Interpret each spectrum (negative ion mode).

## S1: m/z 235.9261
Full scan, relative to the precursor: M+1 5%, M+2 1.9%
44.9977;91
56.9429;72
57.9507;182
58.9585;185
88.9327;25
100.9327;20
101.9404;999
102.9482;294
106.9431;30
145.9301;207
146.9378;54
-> Likely inorganic or metal-containing ion. (p = 0.80). Eluted at 8.5 min. CE 35.

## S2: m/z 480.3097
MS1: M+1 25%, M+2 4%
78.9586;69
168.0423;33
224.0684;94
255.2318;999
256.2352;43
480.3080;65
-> Ion C23H47NO7P-, likely [M-H]- of C23H48NO7P; structure open. Class: Glycerophospholipids. (p = 0.99). Eluted at 8.4 min. CE 35.
Assigned peaks: 78.9586 O3P-; 224.0684 C7H15NO5P-; 255.2318 C16H31O2-; 480.3080 C23H47NO7P- (precursor)
Chance of each structure for C23H48NO7P [M-H]-: CCCCCCCCCCCCCCCC(=O)OCC(O)COP(=O)(O)OCCN(C)C, p=0.30; something else, p=0.70

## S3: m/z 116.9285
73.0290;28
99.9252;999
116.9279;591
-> Likely inorganic or metal-containing ion. A better scan would help confirm this. (p = 0.78). Eluted at 8.4 min. CE 35.

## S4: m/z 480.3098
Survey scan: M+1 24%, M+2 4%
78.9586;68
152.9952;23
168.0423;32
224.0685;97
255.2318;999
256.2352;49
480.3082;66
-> Ion C23H47NO7P-, likely [M-H]- of C23H48NO7P; structure open. Class: Glycerophospholipids. (p = 0.99). Eluted at 8.5 min. CE 35.
Assigned peaks: 78.9586 O3P-; 224.0685 C7H15NO5P-; 255.2318 C16H31O2-; 480.3082 C23H47NO7P- (precursor)
Chance of each structure for C23H48NO7P [M-H]-: CCCCCCCCCCCCCCCC(=O)OCC(O)COP(=O)(O)OCCN(C)C, p=0.30; something else, p=0.70

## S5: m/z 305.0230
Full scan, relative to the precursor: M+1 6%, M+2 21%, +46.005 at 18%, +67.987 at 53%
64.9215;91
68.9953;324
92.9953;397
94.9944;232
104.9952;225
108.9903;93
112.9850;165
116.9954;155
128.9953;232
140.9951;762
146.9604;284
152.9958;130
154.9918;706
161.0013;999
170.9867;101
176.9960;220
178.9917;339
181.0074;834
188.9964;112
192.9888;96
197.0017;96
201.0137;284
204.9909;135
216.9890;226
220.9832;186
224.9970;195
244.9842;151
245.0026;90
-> Likely salt cluster ion: C8H12O8Na3-. A better scan would help confirm this. (p = 0.94). Eluted at 8.5 min. CE 35.

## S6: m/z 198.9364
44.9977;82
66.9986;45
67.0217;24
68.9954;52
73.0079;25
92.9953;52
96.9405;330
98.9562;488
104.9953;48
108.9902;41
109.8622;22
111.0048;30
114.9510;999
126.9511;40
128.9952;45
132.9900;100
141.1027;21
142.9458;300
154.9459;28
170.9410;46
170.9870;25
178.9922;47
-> Likely inorganic or metal-containing ion. (p = 0.80). Eluted at 8.5 min. CE 35.

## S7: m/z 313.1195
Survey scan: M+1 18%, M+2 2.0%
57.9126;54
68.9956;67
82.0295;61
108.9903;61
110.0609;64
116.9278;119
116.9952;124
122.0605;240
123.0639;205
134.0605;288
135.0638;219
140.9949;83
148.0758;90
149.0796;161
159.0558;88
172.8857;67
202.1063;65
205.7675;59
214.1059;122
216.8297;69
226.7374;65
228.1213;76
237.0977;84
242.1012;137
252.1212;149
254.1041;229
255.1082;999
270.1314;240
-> Best ion formula, uncertain: C17H17N2O4-. A better scan would help confirm this. Much of the strong signal is not assigned to this ion. Eluted at 8.4 min. CE 35.

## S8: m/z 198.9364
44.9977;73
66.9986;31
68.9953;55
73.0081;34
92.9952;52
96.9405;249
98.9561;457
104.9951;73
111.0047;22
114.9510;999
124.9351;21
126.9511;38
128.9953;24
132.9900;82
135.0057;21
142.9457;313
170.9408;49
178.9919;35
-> Likely inorganic or metal-containing ion. (p = 0.80). Eluted at 8.4 min. CE 35.

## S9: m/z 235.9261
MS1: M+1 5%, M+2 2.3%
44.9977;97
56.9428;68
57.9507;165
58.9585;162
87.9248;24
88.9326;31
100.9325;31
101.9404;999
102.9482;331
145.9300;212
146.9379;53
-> Likely inorganic or metal-containing ion. (p = 0.80). Eluted at 8.5 min. CE 35.

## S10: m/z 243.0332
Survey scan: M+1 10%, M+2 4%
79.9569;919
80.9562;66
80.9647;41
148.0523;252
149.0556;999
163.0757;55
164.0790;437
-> Ion C10H11O5S-, likely [M-H]- of C10H12O5S; structure open. Much of the strong signal is not assigned to this ion. Eluted at 8.5 min. CE 35.

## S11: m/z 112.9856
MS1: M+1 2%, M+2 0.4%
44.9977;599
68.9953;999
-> Likely Trifluoroacetic acid, O=C(O)C(F)(F)F (C2HF3O2, [M-H]-). Class: Carboxylic acids and derivatives. (p = 0.81). Eluted at 8.4 min. CE 35.
Assigned peaks: 68.9953 CF3-
Chance of each structure for C2HF3O2 [M-H]-: Trifluoroacetic acid, O=C(O)C(F)(F)F, p=0.81; something else, p=0.19

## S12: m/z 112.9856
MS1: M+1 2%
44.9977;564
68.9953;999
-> Likely Trifluoroacetic acid, O=C(O)C(F)(F)F (C2HF3O2, [M-H]-). (p = 0.81). Eluted at 8.5 min. CE 35.
Assigned peaks: 68.9953 CF3-
Chance of each structure for C2HF3O2 [M-H]-: Trifluoroacetic acid, O=C(O)C(F)(F)F, p=0.81; something else, p=0.19

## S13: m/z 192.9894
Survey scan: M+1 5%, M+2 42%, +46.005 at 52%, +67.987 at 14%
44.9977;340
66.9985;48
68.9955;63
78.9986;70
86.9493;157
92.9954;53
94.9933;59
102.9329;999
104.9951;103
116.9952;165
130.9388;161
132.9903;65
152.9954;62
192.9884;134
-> Best ion formula, uncertain: C5F7-. Another ion of the same compound would help confirm this. Much of the strong signal is not assigned to this ion. Eluted at 8.5 min. CE 35.

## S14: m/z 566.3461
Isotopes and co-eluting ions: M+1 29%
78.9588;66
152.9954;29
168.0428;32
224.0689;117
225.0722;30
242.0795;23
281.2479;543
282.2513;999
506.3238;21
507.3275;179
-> The ion is C27H53NO9P-. Much of the strong signal is not assigned to this ion. Eluted at 8.5 min. CE 35.

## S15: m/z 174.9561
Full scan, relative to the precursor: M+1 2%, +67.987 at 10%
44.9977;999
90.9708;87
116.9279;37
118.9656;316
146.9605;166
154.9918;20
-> Likely inorganic or metal-containing ion. (p = 0.80). Eluted at 8.4 min. CE 35.

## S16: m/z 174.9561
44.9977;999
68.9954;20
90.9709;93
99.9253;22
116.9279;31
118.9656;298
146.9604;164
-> Likely inorganic or metal-containing ion. (p = 0.80). Eluted at 8.5 min. CE 35.

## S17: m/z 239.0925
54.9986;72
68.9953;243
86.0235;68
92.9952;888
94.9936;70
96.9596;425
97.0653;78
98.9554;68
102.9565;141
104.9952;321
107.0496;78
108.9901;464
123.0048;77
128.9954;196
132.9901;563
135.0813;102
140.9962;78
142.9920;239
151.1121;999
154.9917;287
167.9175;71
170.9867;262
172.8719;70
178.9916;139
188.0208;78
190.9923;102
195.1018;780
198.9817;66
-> The ion is C12H15O5-. A better scan would help confirm this. Much of the strong signal is not assigned to this ion. The spectrum may be mixed. Eluted at 8.5 min. CE 35.

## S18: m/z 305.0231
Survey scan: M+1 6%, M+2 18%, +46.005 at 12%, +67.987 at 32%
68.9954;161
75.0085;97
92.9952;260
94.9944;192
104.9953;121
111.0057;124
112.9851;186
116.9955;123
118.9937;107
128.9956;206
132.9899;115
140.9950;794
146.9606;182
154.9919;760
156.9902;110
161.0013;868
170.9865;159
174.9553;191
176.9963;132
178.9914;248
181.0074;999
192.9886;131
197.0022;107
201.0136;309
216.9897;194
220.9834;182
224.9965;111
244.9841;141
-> Likely salt cluster ion: C8H12O8Na3-. A better scan would help confirm this. (p = 0.94). Eluted at 8.4 min. CE 35.

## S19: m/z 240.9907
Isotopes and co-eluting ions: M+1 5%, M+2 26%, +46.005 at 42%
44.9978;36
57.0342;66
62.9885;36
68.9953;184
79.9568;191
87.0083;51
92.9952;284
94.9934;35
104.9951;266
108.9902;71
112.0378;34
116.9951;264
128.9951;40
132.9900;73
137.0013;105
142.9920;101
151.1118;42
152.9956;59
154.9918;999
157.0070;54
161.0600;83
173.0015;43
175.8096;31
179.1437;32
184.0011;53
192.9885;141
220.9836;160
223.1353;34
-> Neutral losses: HF to 220.9836. Eluted at 8.4 min. CE 35.

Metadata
Source: Homo sapiens
MS platform: Thermo Orbitrap Fusion Lumos Tribrid
Preparation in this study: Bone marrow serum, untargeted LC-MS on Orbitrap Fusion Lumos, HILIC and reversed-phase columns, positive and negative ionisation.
This injection: treatment: CD19 CAR T cell therapy; material: bone marrow serum; method: reversed-phase negative; time: day 28 after CAR T infusion; clinical group: leukemia, short-term responder to CD19 CAR T therapy
Study: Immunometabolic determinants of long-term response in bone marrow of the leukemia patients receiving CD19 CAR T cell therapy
